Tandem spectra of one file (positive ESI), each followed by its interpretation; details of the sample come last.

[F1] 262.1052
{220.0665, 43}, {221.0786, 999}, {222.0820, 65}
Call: Ion C12H17NNaO4+, likely [M+Na]+ of C12H17NO4; structure open. This ion alone may not settle the call. Estimated probability 0.90. Eluted at 35 s.
Peaks: 221.0786: C10H14NaO4+

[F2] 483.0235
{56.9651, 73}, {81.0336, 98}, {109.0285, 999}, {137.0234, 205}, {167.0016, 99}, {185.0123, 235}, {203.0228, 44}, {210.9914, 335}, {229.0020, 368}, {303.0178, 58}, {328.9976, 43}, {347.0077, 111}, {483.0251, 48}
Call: Fragments with one fitting formula: 109.0285 C6H5O2+, 81.0336 C5H5O+. No confident formula. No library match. Eluted at 40 s.

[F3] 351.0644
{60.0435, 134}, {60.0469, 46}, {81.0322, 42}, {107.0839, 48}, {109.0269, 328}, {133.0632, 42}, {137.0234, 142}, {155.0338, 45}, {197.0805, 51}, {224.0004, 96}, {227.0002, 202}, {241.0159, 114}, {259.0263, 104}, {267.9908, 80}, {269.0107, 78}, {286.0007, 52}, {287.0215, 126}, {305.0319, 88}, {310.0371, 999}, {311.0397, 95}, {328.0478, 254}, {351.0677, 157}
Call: Probably not a sample metabolite as such: iron adduct ion, FeC14H19N2O5+. Estimated probability 0.74. Eluted at 44 s.

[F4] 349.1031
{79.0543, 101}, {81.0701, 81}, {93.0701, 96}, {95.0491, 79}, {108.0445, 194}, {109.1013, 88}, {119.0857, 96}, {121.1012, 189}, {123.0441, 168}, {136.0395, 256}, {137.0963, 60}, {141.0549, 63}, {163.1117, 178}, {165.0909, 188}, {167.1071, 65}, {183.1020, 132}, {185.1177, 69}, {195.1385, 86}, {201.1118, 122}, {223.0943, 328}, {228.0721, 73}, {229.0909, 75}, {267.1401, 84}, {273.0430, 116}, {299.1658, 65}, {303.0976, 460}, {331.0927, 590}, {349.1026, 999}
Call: Tentative composition C16H17N2O7+. Estimated probability 0.70. Eluted at 89 s.
Peaks: 349.1026: precursor | 331.0927: C16H15N2O6+ | 303.0976: C15H15N2O5+ | 165.0909: C10H13O2+ | 141.0549: C7H9O3+ | 137.0963: C9H13O+ | 136.0395: C7H6NO2+ | 123.0441: C7H7O2+ | 121.1012: C9H13+ | 119.0857: C9H11+ | 109.1013: C8H13+ | 108.0445: C6H6NO+ | 95.0491: C6H7O+ | 93.0701: C7H9+ | 81.0701: C6H9+ | 79.0543: C6H7+

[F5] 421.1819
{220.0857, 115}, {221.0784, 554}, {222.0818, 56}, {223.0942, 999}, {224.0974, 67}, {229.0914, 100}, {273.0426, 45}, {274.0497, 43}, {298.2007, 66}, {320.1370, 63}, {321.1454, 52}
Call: Ion C20H30NaO8+, likely [M+Na]+ of C20H30O8; structure open. Estimated probability 0.90. Eluted at 103 s.
Chance of each structure for C20H30O8 [M+Na]+: CC(O)CC1CCC(=O)C=CC(=O)OC(CC(C)O)CCC(O)C=CC(=O)O1 (in silico) 17% | something else 83%
Peaks: 229.0914: C7H17O8+ | 223.0942: C10H16NaO4+ | 221.0784: C10H14NaO4+

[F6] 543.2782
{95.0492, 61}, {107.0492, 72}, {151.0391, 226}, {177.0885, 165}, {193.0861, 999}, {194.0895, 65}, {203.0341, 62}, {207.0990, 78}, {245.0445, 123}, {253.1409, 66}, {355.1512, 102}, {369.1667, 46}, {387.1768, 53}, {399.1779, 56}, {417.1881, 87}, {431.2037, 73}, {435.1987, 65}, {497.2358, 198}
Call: Losses from the precursor: C2H6O to 497.2358. Fragments with one fitting formula: 107.0492 C7H7O+, 95.0492 C6H7O+. No confident formula. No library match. Eluted at 302 s.

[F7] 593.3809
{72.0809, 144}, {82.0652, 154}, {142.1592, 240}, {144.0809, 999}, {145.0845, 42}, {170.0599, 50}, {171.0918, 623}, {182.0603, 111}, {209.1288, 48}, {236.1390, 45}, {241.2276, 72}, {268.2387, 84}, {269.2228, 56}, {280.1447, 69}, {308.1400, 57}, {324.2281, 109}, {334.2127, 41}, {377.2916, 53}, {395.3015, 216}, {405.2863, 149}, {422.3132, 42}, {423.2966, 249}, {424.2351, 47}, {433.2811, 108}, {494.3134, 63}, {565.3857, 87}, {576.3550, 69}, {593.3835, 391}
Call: Tentative composition C33H49N6O4+. Estimated probability 0.64. Eluted at 321 s.
Peaks: 593.3835: precursor | 576.3550: C33H46N5O4+ | 565.3857: C32H49N6O3+ | 494.3134: C28H40N5O3+ | 433.2811: C23H37N4O4+ | 424.2351: C23H30N5O3+ | 423.2966: C22H39N4O4+ | 422.3132: C22H40N5O3+ | 405.2863: C22H37N4O3+ | 395.3015: C21H39N4O3+ | 377.2916: C21H37N4O2+ | 334.2127: C18H28N3O3+ | 324.2281: C17H30N3O3+ | 308.1400: C18H18N3O2+ | 280.1447: C17H18N3O+ | 269.2228: C15H29N2O2+ | 268.2387: C15H30N3O+ | 241.2276: C14H29N2O+ | 236.1390: C12H18N3O2+ | 209.1288: C11H17N2O2+ | 182.0603: C12H8NO+ | 171.0918: C11H11N2+ | 170.0599: C11H8NO+ | 144.0809: C10H10N+ | 142.1592: C9H20N+ | 82.0652: C5H8N+ | 72.0809: C4H10N+

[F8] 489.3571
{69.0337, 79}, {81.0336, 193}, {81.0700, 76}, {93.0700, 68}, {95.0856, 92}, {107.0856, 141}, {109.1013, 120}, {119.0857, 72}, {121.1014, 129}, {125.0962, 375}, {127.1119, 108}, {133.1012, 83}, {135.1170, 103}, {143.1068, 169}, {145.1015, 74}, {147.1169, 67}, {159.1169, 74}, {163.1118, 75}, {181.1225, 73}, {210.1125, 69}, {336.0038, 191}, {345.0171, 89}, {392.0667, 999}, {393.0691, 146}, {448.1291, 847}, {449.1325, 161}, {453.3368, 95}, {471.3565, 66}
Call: Composition C30H49O5+; not identified further. Some main peaks are unassigned, so the spectrum may be mixed. Eluted at 387 s.

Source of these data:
Organism or sample type: Alternaria
Acquired on: Q Exactive
Sample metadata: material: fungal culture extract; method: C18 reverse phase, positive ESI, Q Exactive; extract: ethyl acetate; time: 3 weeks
Dataset: Chemical and Genetic Fungal Diversity
